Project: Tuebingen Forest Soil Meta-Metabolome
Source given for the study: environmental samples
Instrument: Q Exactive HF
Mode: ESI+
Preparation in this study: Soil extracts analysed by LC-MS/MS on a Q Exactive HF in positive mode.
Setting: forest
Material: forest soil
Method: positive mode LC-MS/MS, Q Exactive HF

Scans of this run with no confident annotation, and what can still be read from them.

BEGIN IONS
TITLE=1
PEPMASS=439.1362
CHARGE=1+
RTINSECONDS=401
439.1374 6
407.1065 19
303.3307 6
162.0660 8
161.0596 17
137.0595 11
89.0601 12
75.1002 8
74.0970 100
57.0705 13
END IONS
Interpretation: By mass alone: 89.0601 C4H9O2+, 74.0970 C4H12N+.

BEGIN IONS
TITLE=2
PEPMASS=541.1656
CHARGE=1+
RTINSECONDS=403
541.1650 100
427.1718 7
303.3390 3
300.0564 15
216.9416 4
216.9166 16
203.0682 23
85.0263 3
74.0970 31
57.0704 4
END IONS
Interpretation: By mass alone: 74.0970 C4H12N+, 57.0704 C4H9+.

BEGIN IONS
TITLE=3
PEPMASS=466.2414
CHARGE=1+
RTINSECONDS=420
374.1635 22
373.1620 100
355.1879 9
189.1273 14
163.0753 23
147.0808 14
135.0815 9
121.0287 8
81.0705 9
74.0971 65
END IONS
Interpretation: By mass alone: 81.0705 C6H9+, 74.0971 C4H12N+.

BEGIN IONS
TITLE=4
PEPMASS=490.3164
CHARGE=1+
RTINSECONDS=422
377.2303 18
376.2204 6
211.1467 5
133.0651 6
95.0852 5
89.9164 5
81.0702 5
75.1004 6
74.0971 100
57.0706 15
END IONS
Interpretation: By mass alone: 74.0971 C4H12N+. Ranked ion formulas (unconfirmed): C28H44NO6+ (38% of fragment height).

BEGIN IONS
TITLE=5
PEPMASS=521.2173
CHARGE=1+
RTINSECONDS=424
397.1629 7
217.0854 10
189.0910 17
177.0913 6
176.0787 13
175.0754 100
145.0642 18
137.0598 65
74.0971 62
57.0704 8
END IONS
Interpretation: By mass alone: 74.0971 C4H12N+, 57.0704 C4H9+.

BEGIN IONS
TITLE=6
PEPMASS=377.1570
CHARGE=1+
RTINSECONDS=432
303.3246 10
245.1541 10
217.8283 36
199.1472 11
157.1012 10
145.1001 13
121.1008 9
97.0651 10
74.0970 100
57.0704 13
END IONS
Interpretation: By mass alone: 157.1012 C12H13+, 97.0651 C6H9O+, 74.0970 C4H12N+, 57.0704 C4H9+.

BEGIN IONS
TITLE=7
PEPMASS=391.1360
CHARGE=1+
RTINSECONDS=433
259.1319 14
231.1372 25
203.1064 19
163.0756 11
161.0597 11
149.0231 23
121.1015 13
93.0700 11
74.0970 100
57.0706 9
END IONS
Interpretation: By mass alone: 121.1015 C9H13+, 93.0700 C7H9+, 74.0970 C4H12N+.

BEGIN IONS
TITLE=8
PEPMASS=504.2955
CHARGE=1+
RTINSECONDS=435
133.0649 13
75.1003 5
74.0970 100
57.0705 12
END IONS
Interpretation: By mass alone: 133.0649 C9H9O+, 74.0970 C4H12N+. Ranked ion formulas (unconfirmed): C28H42NO7+ (53% of fragment height).

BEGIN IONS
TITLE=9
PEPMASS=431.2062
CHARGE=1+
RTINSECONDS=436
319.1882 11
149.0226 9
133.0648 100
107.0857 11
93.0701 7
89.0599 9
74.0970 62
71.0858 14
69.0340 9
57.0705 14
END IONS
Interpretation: By mass alone: 133.0648 C9H9O+, 107.0857 C8H11+, 93.0701 C7H9+, 89.0599 C4H9O2+, 74.0970 C4H12N+, 71.0858 C5H11+, 69.0340 C4H5O+, 57.0705 C4H9+.

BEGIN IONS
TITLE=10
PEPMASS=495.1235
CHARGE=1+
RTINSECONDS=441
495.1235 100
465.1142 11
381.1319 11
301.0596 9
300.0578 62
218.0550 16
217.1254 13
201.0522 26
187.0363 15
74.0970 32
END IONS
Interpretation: Neutral losses: CH2O to 465.1142. By mass alone: 74.0970 C4H12N+.

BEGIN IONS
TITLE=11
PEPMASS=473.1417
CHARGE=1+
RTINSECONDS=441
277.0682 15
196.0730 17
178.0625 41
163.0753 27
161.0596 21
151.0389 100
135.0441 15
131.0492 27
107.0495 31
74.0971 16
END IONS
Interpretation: Best ion formula, uncertain: C22H26NaO10+. Another ion of the same compound would help confirm this. Confidence 0.59.
Annotated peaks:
277.0682 = C12H14NaO6+
196.0730 = C10H12O4+•
178.0625 = C10H10O3+•
163.0753 = C10H11O2+
161.0596 = C10H9O2+
151.0389 = C8H7O3+
135.0441 = C8H7O2+
131.0492 = C9H7O+
107.0495 = C7H7O+

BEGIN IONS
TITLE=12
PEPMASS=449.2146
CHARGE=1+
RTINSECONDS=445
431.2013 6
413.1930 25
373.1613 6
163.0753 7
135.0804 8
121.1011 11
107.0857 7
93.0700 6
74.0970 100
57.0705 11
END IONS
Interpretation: Best ion formula, uncertain: C22H34NaO8+. Another ion of the same compound would help confirm this. Much of the strong signal is not assigned to this ion.

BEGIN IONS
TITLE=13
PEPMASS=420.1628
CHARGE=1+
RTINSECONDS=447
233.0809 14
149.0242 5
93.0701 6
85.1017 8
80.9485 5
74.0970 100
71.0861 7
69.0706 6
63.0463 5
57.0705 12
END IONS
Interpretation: By mass alone: 93.0701 C7H9+, 85.1017 C6H13+, 74.0970 C4H12N+, 71.0861 C5H11+. Ranked ion formulas (unconfirmed): C19H27NNaO8+ (59% of fragment height).

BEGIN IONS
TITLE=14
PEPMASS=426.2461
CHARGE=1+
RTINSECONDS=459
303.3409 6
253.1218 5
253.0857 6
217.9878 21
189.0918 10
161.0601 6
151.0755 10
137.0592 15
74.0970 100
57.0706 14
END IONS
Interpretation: Best ion formula, uncertain: C20H37NNaO7+. Another ion of the same compound would help confirm this. Confidence 0.54.
Annotated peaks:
189.0918 = C12H13O2+
161.0601 = C10H9O2+
151.0755 = C9H11O2+
137.0592 = C8H9O2+
74.0970 = C4H12N+
57.0706 = C4H9+

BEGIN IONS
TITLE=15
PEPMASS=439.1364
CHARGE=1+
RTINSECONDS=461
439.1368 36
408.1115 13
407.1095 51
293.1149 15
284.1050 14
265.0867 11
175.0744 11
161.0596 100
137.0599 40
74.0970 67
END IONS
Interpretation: By mass alone: 74.0970 C4H12N+.

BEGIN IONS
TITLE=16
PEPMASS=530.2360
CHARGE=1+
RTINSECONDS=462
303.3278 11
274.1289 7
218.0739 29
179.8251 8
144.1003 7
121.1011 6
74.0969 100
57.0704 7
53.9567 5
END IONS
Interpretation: By mass alone: 121.1011 C9H13+, 74.0969 C4H12N+, 57.0704 C4H9+. Ranked ion formulas (unconfirmed): C21H41NO12P+ (68% of fragment height).

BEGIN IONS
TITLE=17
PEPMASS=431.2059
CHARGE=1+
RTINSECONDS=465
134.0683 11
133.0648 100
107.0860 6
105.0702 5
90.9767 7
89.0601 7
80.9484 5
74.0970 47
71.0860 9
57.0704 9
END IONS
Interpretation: By mass alone: 133.0648 C9H9O+, 107.0860 C8H11+, 89.0601 C4H9O2+, 74.0970 C4H12N+, 71.0860 C5H11+, 57.0704 C4H9+.

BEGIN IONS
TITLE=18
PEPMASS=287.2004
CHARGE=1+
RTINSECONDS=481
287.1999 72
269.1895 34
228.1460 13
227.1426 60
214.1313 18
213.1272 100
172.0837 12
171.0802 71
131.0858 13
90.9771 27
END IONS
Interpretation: Ion C19H27O2+, likely [M+H]+ of C19H26O2; structure open. Confidence 0.88.
Annotated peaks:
287.1999 = C19H27O2+ (precursor)
213.1272 = C15H17O+ (C4H10O lost)
171.0802 = C12H11O+
131.0858 = C10H11+

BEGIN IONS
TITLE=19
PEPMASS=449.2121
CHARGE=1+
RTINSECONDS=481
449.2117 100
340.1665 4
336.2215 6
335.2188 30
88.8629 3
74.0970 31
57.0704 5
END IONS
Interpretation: By mass alone: 74.0970 C4H12N+, 57.0704 C4H9+.

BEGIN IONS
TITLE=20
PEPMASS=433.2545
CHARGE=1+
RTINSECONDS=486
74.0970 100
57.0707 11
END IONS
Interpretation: Best ion formula, uncertain: C23H38NaO6+. Another ion of the same compound would help confirm this. Much of the strong signal is not assigned to this ion.

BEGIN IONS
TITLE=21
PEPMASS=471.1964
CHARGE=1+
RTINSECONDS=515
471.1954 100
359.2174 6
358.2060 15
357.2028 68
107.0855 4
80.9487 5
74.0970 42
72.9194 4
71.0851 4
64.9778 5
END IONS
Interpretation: By mass alone: 107.0855 C8H11+, 74.0970 C4H12N+.

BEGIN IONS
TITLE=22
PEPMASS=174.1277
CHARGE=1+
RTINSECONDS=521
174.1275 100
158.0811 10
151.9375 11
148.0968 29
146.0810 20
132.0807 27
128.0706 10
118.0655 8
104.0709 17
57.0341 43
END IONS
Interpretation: Best ion formula, uncertain: C12H16N+.

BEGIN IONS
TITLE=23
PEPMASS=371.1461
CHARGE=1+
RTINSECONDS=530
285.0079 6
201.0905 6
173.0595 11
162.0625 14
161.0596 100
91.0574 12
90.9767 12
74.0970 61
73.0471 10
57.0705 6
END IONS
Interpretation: By mass alone: 74.0970 C4H12N+.

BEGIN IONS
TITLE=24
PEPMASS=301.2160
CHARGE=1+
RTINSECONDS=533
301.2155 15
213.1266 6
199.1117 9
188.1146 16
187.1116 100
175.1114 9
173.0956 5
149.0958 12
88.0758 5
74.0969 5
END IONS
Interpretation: Ion C20H29O2+, likely [M+H]+ of C20H28O2; structure open. Likely class: Prenol lipids. Confidence 0.84.
Annotated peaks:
301.2155 = C20H29O2+ (precursor)
199.1117 = C14H15O+
187.1116 = C13H15O+
175.1114 = C12H15O+
173.0956 = C12H13O+
149.0958 = C10H13O+

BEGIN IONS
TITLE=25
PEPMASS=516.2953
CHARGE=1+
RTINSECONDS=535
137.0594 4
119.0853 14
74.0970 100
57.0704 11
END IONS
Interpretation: By mass alone: 74.0970 C4H12N+, 57.0704 C4H9+.

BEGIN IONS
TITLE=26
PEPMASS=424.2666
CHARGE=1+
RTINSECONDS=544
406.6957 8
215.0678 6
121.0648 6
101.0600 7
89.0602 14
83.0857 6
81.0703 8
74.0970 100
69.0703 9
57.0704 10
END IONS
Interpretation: By mass alone: 121.0648 C8H9O+, 101.0600 C5H9O2+, 89.0602 C4H9O2+, 83.0857 C6H11+, 81.0703 C6H9+, 74.0970 C4H12N+, 69.0703 C5H9+, 57.0704 C4H9+. Ranked ion formulas (unconfirmed): C21H39NNaO6+ (92% of fragment height).

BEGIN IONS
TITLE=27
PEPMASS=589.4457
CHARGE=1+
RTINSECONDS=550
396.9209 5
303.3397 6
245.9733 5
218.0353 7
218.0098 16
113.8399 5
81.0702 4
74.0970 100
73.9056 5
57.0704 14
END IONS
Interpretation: By mass alone: 74.0970 C4H12N+, 57.0704 C4H9+.

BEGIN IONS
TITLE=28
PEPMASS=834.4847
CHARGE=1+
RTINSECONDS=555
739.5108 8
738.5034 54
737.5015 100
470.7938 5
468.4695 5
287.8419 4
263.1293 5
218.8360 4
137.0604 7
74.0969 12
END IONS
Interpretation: By mass alone: 137.0604 C8H9O2+, 74.0969 C4H12N+.

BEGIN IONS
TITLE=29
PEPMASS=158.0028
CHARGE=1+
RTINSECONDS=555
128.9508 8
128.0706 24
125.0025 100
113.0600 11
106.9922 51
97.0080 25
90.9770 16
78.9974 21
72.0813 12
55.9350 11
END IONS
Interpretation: Unassigned.

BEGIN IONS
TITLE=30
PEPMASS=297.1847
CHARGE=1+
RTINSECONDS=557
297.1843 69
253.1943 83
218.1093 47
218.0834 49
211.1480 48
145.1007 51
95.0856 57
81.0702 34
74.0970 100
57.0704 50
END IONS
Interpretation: Composition C20H25O2+; not identified further. This scan alone may not settle the call. Confidence 0.98.
Annotated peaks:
297.1843 = C20H25O2+ (precursor)
218.1093 = C17H14+•
211.1480 = C16H19+ (C4H6O2 lost)
145.1007 = C11H13+
95.0856 = C7H11+
81.0702 = C6H9+
57.0704 = C4H9+
